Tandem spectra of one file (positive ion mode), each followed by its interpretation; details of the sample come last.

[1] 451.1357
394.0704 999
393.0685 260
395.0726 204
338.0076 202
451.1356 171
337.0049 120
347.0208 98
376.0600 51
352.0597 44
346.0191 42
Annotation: Composition C23H24NaO8+; not identified further. Another ion of the same compound would help confirm this. Much of the strong signal is not assigned to this ion. It comes off at 5.7 min.

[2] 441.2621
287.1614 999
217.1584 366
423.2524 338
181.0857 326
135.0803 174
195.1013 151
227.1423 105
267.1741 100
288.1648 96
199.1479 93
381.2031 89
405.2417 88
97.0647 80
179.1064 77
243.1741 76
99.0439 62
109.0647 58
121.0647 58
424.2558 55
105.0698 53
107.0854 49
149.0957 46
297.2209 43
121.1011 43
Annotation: C25H38NaO5+; most likely C25H38O5 as [M+Na]+. No structure assigned. A better scan would help confirm this. It comes off at 5.7 min.
Fragment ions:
381.2031: C22H30NaO4+ (C3H8O lost)
297.2209: C21H29O+ (C4H9NaO4 lost)
287.1614: C16H24NaO3+ (C9H14O2 lost)
267.1741: C19H23O+ (C6H15NaO4 lost)
243.1741: C17H23O+ (C8H15NaO4 lost)
227.1423: C16H19O+
217.1584: C15H21O+
199.1479: C15H19+
195.1013: C11H15O3+
181.0857: C10H13O3+
179.1064: C11H15O2+
149.0957: C10H13O+
135.0803: C9H11O+
121.1011: C9H13+
121.0647: C8H9O+
109.0647: C7H9O+
107.0854: C8H11+
105.0698: C8H9+
99.0439: C5H7O2+
97.0647: C6H9O+

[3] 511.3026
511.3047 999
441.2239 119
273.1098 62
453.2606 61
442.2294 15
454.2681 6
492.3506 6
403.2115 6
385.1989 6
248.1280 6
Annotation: C29H44NaO6+; most likely C29H44O6 as [M+Na]+. No structure assigned. It comes off at 5.7 min.
Fragment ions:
511.3047: C29H44NaO6+ (precursor)
453.2606: C26H38NaO5+ (C3H6O lost)
441.2239: C24H34NaO6+ (C5H10 lost)
403.2115: C23H31O6+ (C6H13Na lost)
385.1989: C21H30NaO5+ (C8H14O lost)
273.1098: C14H18NaO4+

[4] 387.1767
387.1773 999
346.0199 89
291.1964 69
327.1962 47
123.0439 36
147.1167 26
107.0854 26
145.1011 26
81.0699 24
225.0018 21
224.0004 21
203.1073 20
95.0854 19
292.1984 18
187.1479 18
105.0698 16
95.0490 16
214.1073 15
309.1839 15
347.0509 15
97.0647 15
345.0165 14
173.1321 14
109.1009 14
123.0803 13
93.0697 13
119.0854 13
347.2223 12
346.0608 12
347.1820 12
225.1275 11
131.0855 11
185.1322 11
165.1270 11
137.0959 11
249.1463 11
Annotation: Ion formula probably C20H28NaO6+. It comes off at 5.8 min.
Fragment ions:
387.1773: C20H28NaO6+ (precursor)
249.1463: C13H22NaO3+ (C7H6O3 lost)
225.1275: C16H17O+ (C4H11NaO5 lost)
203.1073: C13H15O2+ (C7H13NaO4 lost)
187.1479: C14H19+
185.1322: C14H17+
173.1321: C13H17+
165.1270: C11H17O+
147.1167: C11H15+
145.1011: C11H13+
137.0959: C9H13O+
131.0855: C10H11+
123.0803: C8H11O+
123.0439: C7H7O2+
119.0854: C9H11+
109.1009: C8H13+
107.0854: C8H11+
105.0698: C8H9+
97.0647: C6H9O+
95.0854: C7H11+
95.0490: C6H7O+
93.0697: C7H9+
81.0699: C6H9+

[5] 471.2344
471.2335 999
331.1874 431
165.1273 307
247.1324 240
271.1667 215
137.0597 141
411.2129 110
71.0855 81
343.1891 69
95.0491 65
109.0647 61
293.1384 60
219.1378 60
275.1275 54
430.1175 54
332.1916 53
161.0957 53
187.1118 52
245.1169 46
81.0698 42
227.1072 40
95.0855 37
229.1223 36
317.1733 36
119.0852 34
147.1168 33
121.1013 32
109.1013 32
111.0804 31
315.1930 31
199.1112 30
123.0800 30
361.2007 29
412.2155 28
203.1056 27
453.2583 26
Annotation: Ion formula probably C25H36NaO7+. Another ion of the same compound would help confirm this. It comes off at 5.8 min.
Fragment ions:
471.2335: C25H36NaO7+ (precursor)
411.2129: C23H32NaO5+ (C2H4O2 lost)
361.2007: C21H29O5+ (C4H7NaO2 lost)
343.1891: C21H27O4+ (C4H9NaO3 lost)
331.1874: C18H28NaO4+ (C7H8O3 lost)
317.1733: C19H25O4+ (C6H11NaO3 lost)
315.1930: C18H28NaO3+ (C7H8O4 lost)
293.1384: C16H21O5+ (C9H15NaO2 lost)
275.1275: C16H19O4+ (C9H17NaO3 lost)
271.1667: C16H24NaO2+
247.1324: C15H19O3+
245.1169: C15H17O3+
229.1223: C15H17O2+
227.1072: C15H15O2+
219.1378: C14H19O2+
203.1056: C13H15O2+
199.1112: C14H15O+
187.1118: C13H15O+
165.1273: C11H17O+
161.0957: C11H13O+
147.1168: C11H15+
137.0597: C8H9O2+
123.0800: C8H11O+
121.1013: C9H13+
119.0852: C9H11+
111.0804: C7H11O+
109.1013: C8H13+
109.0647: C7H9O+
95.0855: C7H11+
95.0491: C6H7O+
81.0698: C6H9+
71.0855: C5H11+

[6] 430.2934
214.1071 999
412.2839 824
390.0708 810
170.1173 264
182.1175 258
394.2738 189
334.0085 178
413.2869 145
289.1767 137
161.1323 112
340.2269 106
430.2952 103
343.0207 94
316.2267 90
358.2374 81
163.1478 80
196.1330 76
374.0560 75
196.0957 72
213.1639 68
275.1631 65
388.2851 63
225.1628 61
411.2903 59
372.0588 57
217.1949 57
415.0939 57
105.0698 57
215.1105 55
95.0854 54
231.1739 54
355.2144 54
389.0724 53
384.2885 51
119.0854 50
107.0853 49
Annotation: Likely CCC(C)c1c(O)c(C(=O)C2C3C(C)CC(C)CC3C=CC2C2(C)OC2C)c(O)n1C (C26H39NO4, [M+H]+). It comes off at 5.9 min.
Possible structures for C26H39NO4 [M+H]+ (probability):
CCC(C)c1c(O)c(C(=O)C2C3C(C)CC(C)CC3C=CC2C2(C)OC2C)c(O)n1C (71%)
C=C(C(C)O)C1C=CC2CC(C)CC(C)C2C1C(O)=C1C(=O)C(C(C)CC)N(C)C1=O (8%)
CC1=CC2CC(C)CC(C)C2C(C(=O)C2=C(O)C(C(C)C)N(C)C2=O)C1C1(C)OC1C (3%)
something else (18%)
Fragment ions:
430.2952: C26H40NO4+ (precursor)
412.2839: C26H38NO3+ (H2O lost)
394.2738: C26H36NO2+ (2 H2O lost)
388.2851: C24H38NO3+ (C2H2O lost)
384.2885: C25H38NO2+ (CH2O2 lost)
358.2374: C22H32NO3+ (piece *C1C=CC2CC(C)CC(C)C2C1C(=O)c1c(O)c(C(C)CC)n(C)c1O)
340.2269: C22H30NO2+ (C4H10O2 lost)
316.2267: C20H30NO2+ (C6H10O2 lost)
275.1631: C17H23O3+ (C9H17NO lost)
231.1739: C16H23O+ (C10H17NO3 lost)
225.1628: C17H21+
217.1949: C16H25+
214.1071: C10H16NO4+
213.1639: C16H21+
196.1330: C11H18NO2+
196.0957: C10H14NO3+ (piece *C(=O)c1c(O)c(C(C)CC)n(C)c1O)
182.1175: C10H16NO2+
170.1173: C9H16NO2+ (piece *c1c(O)c(C(C)CC)n(C)c1O)
163.1478: C12H19+
161.1323: C12H17+
119.0854: C9H11+
107.0853: C8H11+
105.0698: C8H9+
95.0854: C7H11+

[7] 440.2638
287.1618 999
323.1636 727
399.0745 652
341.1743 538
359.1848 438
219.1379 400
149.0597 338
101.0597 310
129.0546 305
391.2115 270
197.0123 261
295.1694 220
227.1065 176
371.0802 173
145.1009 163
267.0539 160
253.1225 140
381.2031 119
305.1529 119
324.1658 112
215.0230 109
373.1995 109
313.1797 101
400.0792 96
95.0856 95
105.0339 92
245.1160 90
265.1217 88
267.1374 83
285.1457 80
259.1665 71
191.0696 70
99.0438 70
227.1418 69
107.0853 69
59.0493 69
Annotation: C23H38NO7+; most likely C23H34O7 as [M+NH4]+. No structure assigned. It comes off at 6.0 min.
Fragment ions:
391.2115: C22H31O6+ (CH7NO lost)
373.1995: C22H29O5+ (CH9NO2 lost)
359.1848: C21H27O5+ (C2H11NO2 lost)
341.1743: C21H25O4+ (C2H13NO3 lost)
323.1636: C21H23O3+ (C2H15NO4 lost)
313.1797: C20H25O3+ (C3H13NO4 lost)
295.1694: C20H23O2+ (C3H15NO5 lost)
227.1065: C15H15O2+
219.1379: C14H19O2+
191.0696: C11H11O3+
149.0597: C9H9O2+
145.1009: C11H13+
129.0546: C6H9O3+
107.0853: C8H11+
105.0339: C7H5O+
101.0597: C5H9O2+
99.0438: C5H7O2+
95.0856: C7H11+
59.0493: C3H7O+

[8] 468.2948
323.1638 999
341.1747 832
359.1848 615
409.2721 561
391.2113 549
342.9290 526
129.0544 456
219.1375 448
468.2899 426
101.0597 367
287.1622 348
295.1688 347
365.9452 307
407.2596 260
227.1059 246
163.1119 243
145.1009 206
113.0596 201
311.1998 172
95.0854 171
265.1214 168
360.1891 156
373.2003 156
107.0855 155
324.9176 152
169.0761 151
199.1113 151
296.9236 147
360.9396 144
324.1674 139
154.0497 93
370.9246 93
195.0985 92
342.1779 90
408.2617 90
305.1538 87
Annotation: Low-mass fragments fit 163.1119 C11H15O+, 154.0497 C7H8NO3+, 145.1009 C11H13+, 129.0544 C6H9O3+, 113.0596 C6H9O2+, 107.0855 C8H11+, 101.0597 C5H9O2+, 95.0854 C7H11+. It comes off at 6.0 min.

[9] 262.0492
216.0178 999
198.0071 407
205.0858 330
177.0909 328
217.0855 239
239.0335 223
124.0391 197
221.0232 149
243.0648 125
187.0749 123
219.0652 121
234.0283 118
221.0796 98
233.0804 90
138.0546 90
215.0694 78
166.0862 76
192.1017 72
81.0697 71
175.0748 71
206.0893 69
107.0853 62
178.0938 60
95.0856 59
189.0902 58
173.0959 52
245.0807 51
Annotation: Probably not a sample metabolite as such: calcium adduct ion, CaC7H15N4O2Cl+. It comes off at 6.1 min.

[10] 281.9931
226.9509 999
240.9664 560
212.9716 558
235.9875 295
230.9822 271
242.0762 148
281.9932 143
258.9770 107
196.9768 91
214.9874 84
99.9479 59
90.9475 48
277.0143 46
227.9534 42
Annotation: Likely inorganic or metal-containing ion. It comes off at 6.2 min.

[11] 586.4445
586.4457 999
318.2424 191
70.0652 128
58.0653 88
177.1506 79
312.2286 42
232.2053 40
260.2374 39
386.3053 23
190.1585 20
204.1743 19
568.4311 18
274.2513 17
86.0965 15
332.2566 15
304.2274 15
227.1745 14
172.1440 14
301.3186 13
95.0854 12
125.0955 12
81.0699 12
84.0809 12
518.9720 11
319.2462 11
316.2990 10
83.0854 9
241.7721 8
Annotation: Low-mass fragments fit 172.1440 C8H18N3O+, 95.0854 C7H11+, 86.0965 C5H12N+, 84.0809 C5H10N+, 81.0699 C6H9+, 70.0652 C4H8N+, 58.0653 C3H8N+. Commonly read as 70.0652 (proline immonium), though other structures fit. It comes off at 6.3 min.

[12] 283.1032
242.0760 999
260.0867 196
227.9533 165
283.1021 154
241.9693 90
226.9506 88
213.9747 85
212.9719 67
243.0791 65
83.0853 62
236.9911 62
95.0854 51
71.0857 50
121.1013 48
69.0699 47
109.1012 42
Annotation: Candidate ion formulas, none certain: C11H15N4O5+ 0.09. Low-mass fragments fit 95.0854 C7H11+, 83.0853 C6H11+, 71.0857 C5H11+. It comes off at 6.4 min.

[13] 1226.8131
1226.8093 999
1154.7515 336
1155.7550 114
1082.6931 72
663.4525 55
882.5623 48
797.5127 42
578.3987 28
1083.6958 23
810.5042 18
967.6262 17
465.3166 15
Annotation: [M+Na]+ of C61H109N11O13; probably Leucinostatin B, CCC(=O)CC(O)CC(C)CC(NC(=O)C1CC(C)CN1C(=O)C=CC(C)CC)C(=O)NC(C(=O)NC(C)(C)C(=O)NC(CC(C)C)C(=O)NC(CC(C)C)C(=O)NC(C)(C)C(=O)NC(C)(C)C(=O)NCCC(=O)NC(C)CNC)C(O)C(C)C or a near isomer. It comes off at 6.6 min.
Possible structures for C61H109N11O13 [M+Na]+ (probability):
Leucinostatin B, CCC(=O)CC(O)CC(C)CC(NC(=O)C1CC(C)CN1C(=O)C=CC(C)CC)C(=O)NC(C(=O)NC(C)(C)C(=O)NC(CC(C)C)C(=O)NC(CC(C)C)C(=O)NC(C)(C)C(=O)NC(C)(C)C(=O)NCCC(=O)NC(C)CNC)C(O)C(C)C (77%)
something else (23%)

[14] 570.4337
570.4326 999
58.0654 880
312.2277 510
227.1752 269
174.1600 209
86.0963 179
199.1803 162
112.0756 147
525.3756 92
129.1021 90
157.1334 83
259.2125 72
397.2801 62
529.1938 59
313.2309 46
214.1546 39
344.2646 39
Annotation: Ion formula probably C28H56N7O5+. It comes off at 6.6 min.
Fragment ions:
570.4326: C28H56N7O5+ (precursor)
525.3756: C26H49N6O5+ (C2H7N lost)
397.2801: C20H37N4O4+ (C8H19N3O lost)
344.2646: C16H34N5O3+
312.2277: C16H30N3O3+
259.2125: C12H27N4O2+
227.1752: C12H23N2O2+
214.1546: C10H20N3O2+
199.1803: C11H23N2O+
174.1600: C8H20N3O+
157.1334: C8H17N2O+
129.1021: C6H13N2O+
112.0756: C6H10NO+
86.0963: C5H12N+
58.0654: C3H8N+

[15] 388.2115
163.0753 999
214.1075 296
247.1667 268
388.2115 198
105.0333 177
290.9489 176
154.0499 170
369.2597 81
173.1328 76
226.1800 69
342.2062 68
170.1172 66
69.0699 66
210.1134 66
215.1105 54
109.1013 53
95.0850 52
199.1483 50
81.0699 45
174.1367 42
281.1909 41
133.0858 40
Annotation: C22H30NO5+; most likely C22H29NO5 as [M+H]+. No structure assigned. It comes off at 6.7 min.
Fragment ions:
388.2115: C22H30NO5+ (precursor)
342.2062: C21H28NO3+ (CH2O2 lost)
226.1800: C13H24NO2+ (C9H6O3 lost)
214.1075: C10H16NO4+ (C12H14O lost)
199.1483: C15H19+ (C7H11NO5 lost)
173.1328: C13H17+
170.1172: C9H16NO2+
163.0753: C10H11O2+
154.0499: C7H8NO3+
109.1013: C8H13+
105.0333: C7H5O+
95.0850: C7H11+
81.0699: C6H9+
69.0699: C5H9+

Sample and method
Mass spectrometer: Q Exactive
Study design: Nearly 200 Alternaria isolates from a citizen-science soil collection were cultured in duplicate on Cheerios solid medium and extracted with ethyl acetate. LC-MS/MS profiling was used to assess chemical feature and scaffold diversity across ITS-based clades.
Run details: method: C18 reverse phase, positive ESI, Q Exactive; run type: standard; extract: ethyl acetate
Data set: Chemical and Genetic Fungal Diversity
